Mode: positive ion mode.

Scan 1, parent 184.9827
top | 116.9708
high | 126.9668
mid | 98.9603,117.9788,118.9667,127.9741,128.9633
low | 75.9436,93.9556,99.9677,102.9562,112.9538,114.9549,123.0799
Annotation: Reads as inorganic or metal-containing ion. It comes off at 10.8 min.

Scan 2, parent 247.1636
top | 124.0856 [C6H10N3+]
mid | 148.0856 [C8H10N3+ (C4H9N3 lost)],165.1140 [C8H13N4+ (C4H6N2 lost)]
low | 80.9478,83.0590 [C4H7N2+],107.0579 [C6H7N2+],125.0900
Annotation: Tentative composition C12H19N6+. It comes off at 10.9 min.

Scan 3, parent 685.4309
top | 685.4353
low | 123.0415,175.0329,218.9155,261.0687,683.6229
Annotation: Tentative composition C42H63NaO4P+. Another ion of the same compound would help confirm this. It comes off at 11.2 min.

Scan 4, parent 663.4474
top | 495.2673 [C30H40O4P+],551.3284 [C34H48O4P+]
high | 439.2031 [C26H32O4P+],496.2692,607.3882 [C38H56O4P+ (C4H8 lost)]
mid | 552.3298,608.3949,663.4486 [precursor]
low | 80.9478,337.1606,383.1407 [C22H24O4P+],384.1439,440.2045,441.2106,497.2735,553.3334
Annotation: [M+H]+ of C42H63O4P; best candidate, uncertain: Tris(2,4-di-tert-butylphenyl)phosphate, CC(C)(C)c1ccc(OP(=O)(Oc2ccc(C(C)(C)C)cc2C(C)(C)C)Oc2ccc(C(C)(C)C)cc2C(C)(C)C)c(C(C)(C)C)c1. This scan alone may not settle the call. It comes off at 11.2 min.
Ranked candidates for C42H63O4P [M+H]+: Tris(2,4-di-tert-butylphenyl)phosphate, CC(C)(C)c1ccc(OP(=O)(Oc2ccc(C(C)(C)C)cc2C(C)(C)C)Oc2ccc(C(C)(C)C)cc2C(C)(C)C)c(C(C)(C)C)c1 (0.65); tris(3,5-ditert-butylphenyl) phosphate, CC(C)(C)c1cc(OP(=O)(Oc2cc(C(C)(C)C)cc(C(C)(C)C)c2)Oc2cc(C(C)(C)C)cc(C(C)(C)C)c2)cc(C(C)(C)C)c1 (0.03); not listed (0.32)

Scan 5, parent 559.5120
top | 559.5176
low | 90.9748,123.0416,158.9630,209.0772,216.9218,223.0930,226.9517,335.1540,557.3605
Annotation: Ion formula C34H68N2NaO2+; adduct and structure open. Another ion of the same compound would help confirm this. It comes off at 11.4 min.

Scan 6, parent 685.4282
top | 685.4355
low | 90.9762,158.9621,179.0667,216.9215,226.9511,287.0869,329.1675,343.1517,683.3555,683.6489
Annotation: Reads as siloxane background ion. This scan alone may not settle the call. It comes off at 11.8 min.

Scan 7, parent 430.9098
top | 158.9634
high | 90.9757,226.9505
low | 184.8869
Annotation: Reads as inorganic or metal-containing ion. It comes off at 12.1 min.

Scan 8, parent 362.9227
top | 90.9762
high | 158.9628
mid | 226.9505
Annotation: Reads as inorganic or metal-containing ion. It comes off at 12.1 min.

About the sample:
Source: Mus musculus
MS platform: maXis
Treatment: control virus (no DREADD) with C21
Genotype: TH-Cre
Time: day 10 final
Material: cecal contents
